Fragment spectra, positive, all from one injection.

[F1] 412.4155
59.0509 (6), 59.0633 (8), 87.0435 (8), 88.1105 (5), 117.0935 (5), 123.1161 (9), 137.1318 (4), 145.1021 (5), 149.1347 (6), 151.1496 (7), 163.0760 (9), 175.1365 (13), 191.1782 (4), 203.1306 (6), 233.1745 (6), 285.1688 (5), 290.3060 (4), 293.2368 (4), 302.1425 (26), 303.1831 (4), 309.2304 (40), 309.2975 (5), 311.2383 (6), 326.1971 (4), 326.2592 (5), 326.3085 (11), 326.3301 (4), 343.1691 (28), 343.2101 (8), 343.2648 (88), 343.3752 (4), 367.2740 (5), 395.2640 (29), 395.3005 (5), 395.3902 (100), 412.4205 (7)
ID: Tentative composition C26H54NO2+. Much of the strong signal is not assigned to this ion. Eluted at 3.8 min.

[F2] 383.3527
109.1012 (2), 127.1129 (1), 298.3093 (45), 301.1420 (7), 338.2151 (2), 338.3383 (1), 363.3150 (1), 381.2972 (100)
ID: Tentative composition C24H47O3+. Another ion of the same compound would help confirm this. Much of the strong signal is not assigned to this ion. Eluted at 3.6 min.

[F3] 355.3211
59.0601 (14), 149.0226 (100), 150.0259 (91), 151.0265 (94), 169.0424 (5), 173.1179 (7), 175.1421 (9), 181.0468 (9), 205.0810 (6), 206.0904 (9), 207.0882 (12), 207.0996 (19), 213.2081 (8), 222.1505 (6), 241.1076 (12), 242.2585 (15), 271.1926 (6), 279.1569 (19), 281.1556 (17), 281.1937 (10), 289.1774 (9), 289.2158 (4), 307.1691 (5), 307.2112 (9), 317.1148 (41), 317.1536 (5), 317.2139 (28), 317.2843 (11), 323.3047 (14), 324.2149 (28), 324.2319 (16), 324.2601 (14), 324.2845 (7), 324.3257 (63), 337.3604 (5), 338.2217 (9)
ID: Tentative composition C22H43O3+. Much of the strong signal is not assigned to this ion. Eluted at 3.7 min.

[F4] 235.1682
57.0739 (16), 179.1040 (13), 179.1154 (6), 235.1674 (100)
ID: Tentative composition C15H23O2+. Eluted at 3.8 min.

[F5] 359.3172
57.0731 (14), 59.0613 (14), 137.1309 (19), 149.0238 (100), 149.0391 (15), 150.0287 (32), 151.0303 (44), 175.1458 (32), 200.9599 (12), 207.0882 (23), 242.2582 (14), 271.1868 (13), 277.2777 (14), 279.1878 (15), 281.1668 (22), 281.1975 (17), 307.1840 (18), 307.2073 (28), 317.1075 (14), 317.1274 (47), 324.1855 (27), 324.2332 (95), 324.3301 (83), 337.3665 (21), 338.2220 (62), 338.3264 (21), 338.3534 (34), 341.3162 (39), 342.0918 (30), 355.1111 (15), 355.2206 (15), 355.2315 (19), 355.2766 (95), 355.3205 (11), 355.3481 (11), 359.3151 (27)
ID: Tentative composition C21H43O4+. A better scan would help confirm this. Much of the strong signal is not assigned to this ion. Eluted at 3.7 min.

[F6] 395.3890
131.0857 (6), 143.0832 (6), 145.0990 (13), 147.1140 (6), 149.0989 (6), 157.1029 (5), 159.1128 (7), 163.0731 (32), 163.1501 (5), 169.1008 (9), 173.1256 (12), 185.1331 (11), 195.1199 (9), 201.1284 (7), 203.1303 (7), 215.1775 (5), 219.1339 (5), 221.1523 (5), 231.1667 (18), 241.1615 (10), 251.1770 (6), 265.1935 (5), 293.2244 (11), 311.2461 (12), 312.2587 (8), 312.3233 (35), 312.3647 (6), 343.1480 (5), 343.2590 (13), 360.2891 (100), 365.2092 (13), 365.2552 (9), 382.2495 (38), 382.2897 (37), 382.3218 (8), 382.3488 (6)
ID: Tentative composition C26H51O2+. Another ion of the same compound would help confirm this. Much of the strong signal is not assigned to this ion. Eluted at 3.7 min.

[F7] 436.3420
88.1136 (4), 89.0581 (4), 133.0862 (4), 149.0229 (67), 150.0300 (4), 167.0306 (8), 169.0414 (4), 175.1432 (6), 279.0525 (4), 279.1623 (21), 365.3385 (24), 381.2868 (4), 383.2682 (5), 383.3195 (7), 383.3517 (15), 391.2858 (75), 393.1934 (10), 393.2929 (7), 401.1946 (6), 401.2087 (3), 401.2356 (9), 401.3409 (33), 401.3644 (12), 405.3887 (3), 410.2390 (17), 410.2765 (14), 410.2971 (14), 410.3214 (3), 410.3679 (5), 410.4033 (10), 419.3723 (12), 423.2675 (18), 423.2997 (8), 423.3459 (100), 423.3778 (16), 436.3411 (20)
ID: Tentative composition C26H46NO4+. Much of the strong signal is not assigned to this ion. Eluted at 3.7 min.

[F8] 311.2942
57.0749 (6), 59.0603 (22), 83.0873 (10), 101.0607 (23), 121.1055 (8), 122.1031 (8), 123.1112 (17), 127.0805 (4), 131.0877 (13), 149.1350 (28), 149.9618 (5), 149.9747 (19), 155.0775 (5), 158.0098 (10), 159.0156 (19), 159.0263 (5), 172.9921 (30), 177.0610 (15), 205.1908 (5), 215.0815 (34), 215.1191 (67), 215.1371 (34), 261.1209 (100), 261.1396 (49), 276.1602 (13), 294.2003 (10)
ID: By mass alone: 101.0607 C5H9O2+, 59.0603 C2H7N2+. Eluted at 3.6 min.

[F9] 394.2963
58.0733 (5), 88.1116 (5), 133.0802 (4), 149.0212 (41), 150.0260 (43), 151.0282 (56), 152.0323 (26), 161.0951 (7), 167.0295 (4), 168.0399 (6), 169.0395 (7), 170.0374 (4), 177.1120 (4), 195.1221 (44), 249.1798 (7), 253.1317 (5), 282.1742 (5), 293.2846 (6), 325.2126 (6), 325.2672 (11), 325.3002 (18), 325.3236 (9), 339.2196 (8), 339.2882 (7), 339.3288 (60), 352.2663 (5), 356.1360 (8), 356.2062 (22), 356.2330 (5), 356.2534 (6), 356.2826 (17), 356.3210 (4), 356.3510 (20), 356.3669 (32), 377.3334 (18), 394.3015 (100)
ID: By mass alone: 88.1116 C5H14N+. Eluted at 3.6 min.

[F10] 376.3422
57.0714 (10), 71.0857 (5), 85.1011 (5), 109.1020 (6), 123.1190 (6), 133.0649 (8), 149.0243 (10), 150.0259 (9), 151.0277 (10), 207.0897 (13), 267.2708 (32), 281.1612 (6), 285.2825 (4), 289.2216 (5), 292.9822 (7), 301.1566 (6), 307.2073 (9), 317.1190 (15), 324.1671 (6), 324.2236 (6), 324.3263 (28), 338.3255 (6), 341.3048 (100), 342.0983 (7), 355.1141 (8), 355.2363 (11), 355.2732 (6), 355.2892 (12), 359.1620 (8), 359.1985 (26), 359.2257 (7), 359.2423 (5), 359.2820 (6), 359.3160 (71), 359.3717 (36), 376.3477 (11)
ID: Tentative composition C21H46NO4+. Eluted at 3.7 min.

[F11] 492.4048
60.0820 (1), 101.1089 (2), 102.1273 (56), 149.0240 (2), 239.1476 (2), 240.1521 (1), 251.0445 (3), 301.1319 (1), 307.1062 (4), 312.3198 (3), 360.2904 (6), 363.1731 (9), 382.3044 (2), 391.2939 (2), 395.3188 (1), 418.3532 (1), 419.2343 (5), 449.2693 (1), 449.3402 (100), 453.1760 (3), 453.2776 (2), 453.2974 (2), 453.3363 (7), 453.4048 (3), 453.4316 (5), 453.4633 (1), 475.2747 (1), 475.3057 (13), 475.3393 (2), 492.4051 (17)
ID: Tentative composition C30H54NO4+. A better scan would help confirm this. Much of the strong signal is not assigned to this ion. Eluted at 3.7 min.

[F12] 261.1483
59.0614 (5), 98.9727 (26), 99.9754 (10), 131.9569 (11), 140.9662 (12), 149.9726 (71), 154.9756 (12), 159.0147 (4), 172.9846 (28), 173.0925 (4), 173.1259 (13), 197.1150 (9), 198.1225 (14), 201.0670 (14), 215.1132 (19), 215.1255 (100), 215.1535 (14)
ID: Tentative composition C16H21O3+. A better scan would help confirm this. Much of the strong signal is not assigned to this ion. Eluted at 3.6 min.

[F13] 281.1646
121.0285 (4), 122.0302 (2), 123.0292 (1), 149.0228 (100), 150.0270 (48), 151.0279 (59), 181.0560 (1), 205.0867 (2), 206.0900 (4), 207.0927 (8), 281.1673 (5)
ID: Tentative composition C16H23O4+. The selected precursor is its M+2 isotope peak. Eluted at 3.7 min.

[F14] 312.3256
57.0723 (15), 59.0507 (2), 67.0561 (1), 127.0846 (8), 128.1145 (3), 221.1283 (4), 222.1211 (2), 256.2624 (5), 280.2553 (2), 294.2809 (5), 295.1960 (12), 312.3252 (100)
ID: Tentative composition C20H42NO+. Possibly formed in the source. Eluted at 3.7 min.

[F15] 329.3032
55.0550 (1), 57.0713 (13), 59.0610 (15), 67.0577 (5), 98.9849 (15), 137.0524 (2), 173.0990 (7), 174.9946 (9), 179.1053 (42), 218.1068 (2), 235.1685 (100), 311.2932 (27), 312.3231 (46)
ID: Tentative composition C20H41O3+. A better scan would help confirm this. Much of the strong signal is not assigned to this ion. Eluted at 3.8 min.

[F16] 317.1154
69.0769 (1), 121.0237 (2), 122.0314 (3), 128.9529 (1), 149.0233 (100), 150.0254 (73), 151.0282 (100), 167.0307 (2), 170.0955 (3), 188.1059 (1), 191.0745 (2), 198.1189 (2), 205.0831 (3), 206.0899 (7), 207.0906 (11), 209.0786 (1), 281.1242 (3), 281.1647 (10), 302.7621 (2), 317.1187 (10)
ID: The ion is C16H22KO4+. Much of the strong signal is not assigned to this ion. Eluted at 3.7 min.

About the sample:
Organism or sample type: Mus musculus
This injection: time: 1 year old; method: QTOF positive mode; material: retinal tissue; sex: male
Dataset: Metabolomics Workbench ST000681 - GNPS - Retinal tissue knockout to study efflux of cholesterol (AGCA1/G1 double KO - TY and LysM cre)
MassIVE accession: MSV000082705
